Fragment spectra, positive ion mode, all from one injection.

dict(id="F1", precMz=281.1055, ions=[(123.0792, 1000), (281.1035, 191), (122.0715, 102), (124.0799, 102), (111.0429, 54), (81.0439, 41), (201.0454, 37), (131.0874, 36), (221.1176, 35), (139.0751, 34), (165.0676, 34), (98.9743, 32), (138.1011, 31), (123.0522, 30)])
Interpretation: Tentatively Cc1ncc(Cn2c(C)c(CCO)sc2=O)c(N)n1 (C12H16N4O2S, [M+H]+). Estimated probability 0.63. It comes off at 0.7 min.
Peaks: 122.0715 = C6H8N3+; 81.0439 = C4H5N2+
Ranked candidates for C12H16N4O2S [M+H]+: Cc1ncc(Cn2c(C)c(CCO)sc2=O)c(N)n1: 0.63; not listed: 0.37

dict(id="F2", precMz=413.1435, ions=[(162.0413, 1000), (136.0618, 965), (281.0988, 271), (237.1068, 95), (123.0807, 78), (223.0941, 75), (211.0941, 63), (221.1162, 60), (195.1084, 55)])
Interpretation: [M+H]+ of C15H20N6O8, probably N6-Threonylcarbamoyladenosine, CC(O)C(NC(=O)Nc1ncnc2c1ncn2C1OC(CO)C(O)C1O)C(=O)O. Estimated probability 0.74. It comes off at 2.7 min.
Peaks: 223.0941 = C8H11N6O2+; 211.0941 = C7H11N6O2+; 195.1084 = C5H15N4O4+; 162.0413 = C6H4N5O+; 136.0618 = C5H6N5+ protonated adenine
Ranked candidates for C15H20N6O8 [M+H]+: N6-Threonylcarbamoyladenosine, CC(O)C(NC(=O)Nc1ncnc2c1ncn2C1OC(CO)C(O)C1O)C(=O)O: 0.74; not listed: 0.26

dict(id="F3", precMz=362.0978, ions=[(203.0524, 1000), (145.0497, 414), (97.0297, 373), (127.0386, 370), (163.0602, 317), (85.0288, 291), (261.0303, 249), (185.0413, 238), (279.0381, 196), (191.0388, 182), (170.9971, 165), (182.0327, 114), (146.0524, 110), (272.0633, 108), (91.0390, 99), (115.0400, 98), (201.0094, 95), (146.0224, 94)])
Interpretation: Low-mass fragments fit 145.0497 C6H9O4+, 91.0390 C3H7O3+, 85.0288 C4H5O2+. Formula: undetermined. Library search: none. It comes off at 0.4 min.

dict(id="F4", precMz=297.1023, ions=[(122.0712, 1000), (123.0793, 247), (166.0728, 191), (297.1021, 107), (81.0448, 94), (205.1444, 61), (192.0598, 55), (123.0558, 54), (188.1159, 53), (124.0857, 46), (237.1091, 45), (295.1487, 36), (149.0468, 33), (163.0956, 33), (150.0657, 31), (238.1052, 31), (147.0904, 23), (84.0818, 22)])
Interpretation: Low-mass fragments fit 123.0558 C6H7N2O+, 122.0712 C6H8N3+, 81.0448 C4H5N2+. Formula candidates: C12H17N4O3S+ 0.09. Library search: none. It comes off at 0.4 min.

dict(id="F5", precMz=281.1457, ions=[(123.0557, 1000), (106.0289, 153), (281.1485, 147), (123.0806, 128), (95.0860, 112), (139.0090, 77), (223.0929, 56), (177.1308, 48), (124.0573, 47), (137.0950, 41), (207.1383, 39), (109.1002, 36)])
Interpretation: Low-mass fragments fit 95.0860 C7H11+. Formula: undetermined. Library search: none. It comes off at 2.0 min.

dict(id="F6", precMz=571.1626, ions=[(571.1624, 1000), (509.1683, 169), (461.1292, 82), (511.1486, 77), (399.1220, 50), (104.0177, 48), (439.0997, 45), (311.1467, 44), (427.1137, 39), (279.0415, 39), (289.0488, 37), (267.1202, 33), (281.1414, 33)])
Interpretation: Ion formula C23H32NaO15+; adduct and structure open. This scan alone may not settle the call. It comes off at 2.9 min.

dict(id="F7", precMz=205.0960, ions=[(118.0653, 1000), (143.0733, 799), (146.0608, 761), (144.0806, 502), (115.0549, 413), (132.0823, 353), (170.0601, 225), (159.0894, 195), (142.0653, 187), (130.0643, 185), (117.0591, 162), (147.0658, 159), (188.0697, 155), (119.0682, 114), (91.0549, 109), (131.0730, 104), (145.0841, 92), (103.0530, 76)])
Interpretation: [M+H]+ of C11H12N2O2, probably Tryptophan, NC(Cc1c[nH]c2ccccc12)C(=O)O. Class: Indoles and derivatives. Estimated probability 0.72. It comes off at 0.9 min.
Peaks: 170.0601 = C11H8NO+ loss of H2O + NH3; 146.0608 = C9H8NO+ loss of C2H5NO; 144.0806 = C10H10N+ loss of CH3NO2; 143.0733 = C10H9N+•; 142.0653 = C10H8N+ loss of CH5NO2; 131.0730 = C9H9N+•; 130.0643 = C9H8N+ indolylmethyl (quinolinium); 118.0653 = C8H8N+ loss of C3H5NO2; 115.0549 = C9H7+ loss of C2H6N2O2; 91.0549 = C7H7+
Ranked candidates for C11H12N2O2 [M+H]+: Tryptophan, NC(Cc1c[nH]c2ccccc12)C(=O)O: 0.72; not listed: 0.28

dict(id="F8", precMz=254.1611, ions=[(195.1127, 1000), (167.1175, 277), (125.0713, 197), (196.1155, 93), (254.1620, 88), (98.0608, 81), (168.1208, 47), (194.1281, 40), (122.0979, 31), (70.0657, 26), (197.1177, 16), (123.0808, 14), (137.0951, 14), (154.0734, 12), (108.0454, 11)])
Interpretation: [M+H]+ of C11H19N5O2; a weak lead is Verpacamide A, NC(N)=NCCCC1NC(=O)C2CCCN2C1=O or something close to it. Class: Carboxylic acids and derivatives. Estimated probability 0.68. It comes off at 0.4 min.
Peaks: 254.1620 = C11H20N5O2+ (precursor); 195.1127 = C10H15N2O2+ loss of CH5N3; 167.1175 = C9H15N2O+ loss of C2H5N3O; 125.0713 = C6H9N2O+; 98.0608 = C5H8NO+
Ranked candidates for C11H19N5O2 [M+H]+: Verpacamide A, NC(N)=NCCCC1NC(=O)C2CCCN2C1=O: 0.68; not listed: 0.32

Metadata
Source given for the study: food metagenome
Instrument: maXis
Material: food and beverage
Method: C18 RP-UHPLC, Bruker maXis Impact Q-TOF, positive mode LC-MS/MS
Extract: ethanol
Title: Global Foodomics dataset 3500
Repository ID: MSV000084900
